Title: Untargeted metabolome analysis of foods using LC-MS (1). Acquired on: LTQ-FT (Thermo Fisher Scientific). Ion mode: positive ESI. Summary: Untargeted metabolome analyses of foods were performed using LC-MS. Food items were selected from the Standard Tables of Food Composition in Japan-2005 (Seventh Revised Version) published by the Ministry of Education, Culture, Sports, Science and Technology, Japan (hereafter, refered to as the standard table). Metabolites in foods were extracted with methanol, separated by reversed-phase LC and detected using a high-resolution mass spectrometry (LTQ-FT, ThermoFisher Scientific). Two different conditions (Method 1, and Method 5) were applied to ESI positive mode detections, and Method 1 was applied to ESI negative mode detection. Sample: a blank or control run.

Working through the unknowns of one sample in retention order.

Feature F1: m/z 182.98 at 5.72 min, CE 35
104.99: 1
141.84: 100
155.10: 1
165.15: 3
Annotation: Reads as inorganic or metal-containing ion.

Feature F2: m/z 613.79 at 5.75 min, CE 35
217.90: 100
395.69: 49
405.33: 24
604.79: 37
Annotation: Reads as inorganic or metal-containing ion. The spectrum may be mixed.

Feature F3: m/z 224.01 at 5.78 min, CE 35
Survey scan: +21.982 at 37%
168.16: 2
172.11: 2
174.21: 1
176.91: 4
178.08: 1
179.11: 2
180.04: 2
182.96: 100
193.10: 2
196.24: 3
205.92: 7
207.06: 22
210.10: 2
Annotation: Reads as inorganic or metal-containing ion. This scan alone may not settle the call.

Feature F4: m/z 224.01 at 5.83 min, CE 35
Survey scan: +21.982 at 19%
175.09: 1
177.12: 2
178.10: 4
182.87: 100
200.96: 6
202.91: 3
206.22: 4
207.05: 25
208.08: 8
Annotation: Reads as inorganic or metal-containing ion. This scan alone may not settle the call.

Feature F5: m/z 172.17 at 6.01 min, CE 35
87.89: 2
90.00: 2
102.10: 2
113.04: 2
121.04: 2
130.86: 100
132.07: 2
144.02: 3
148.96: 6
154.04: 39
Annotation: Ion formula probably C10H22NO+.

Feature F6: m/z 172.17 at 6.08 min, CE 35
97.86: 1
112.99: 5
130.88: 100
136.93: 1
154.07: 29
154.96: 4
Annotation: Ion formula probably C10H22NO+. The spectrum may be mixed.

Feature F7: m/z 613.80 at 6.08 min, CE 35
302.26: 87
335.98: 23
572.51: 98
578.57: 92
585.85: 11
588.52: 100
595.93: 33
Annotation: Reads as inorganic or metal-containing ion.

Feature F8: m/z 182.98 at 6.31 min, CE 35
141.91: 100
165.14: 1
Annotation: Reads as inorganic or metal-containing ion. This scan alone may not settle the call. The spectrum may be mixed.

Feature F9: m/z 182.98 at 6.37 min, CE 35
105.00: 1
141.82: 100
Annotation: Reads as inorganic or metal-containing ion. This scan alone may not settle the call.

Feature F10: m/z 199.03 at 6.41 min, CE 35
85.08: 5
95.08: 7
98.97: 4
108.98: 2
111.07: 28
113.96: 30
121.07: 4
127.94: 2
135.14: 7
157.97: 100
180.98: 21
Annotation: Reads as inorganic or metal-containing ion.

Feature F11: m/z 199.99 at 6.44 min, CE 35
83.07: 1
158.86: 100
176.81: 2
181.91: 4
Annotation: Reads as inorganic or metal-containing ion. The spectrum may be mixed.

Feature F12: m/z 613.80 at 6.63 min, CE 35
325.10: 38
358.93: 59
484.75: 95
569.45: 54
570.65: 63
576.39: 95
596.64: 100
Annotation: Reads as inorganic or metal-containing ion.

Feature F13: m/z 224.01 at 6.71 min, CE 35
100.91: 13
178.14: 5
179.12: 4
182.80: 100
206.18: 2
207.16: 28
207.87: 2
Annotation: Reads as inorganic or metal-containing ion. This scan alone may not settle the call. The spectrum may be mixed.

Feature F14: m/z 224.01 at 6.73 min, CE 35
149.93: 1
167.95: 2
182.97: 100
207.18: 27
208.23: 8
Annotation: Reads as inorganic or metal-containing ion. This scan alone may not settle the call.

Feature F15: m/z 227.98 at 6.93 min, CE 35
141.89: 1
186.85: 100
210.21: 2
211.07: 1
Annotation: Reads as inorganic or metal-containing ion.
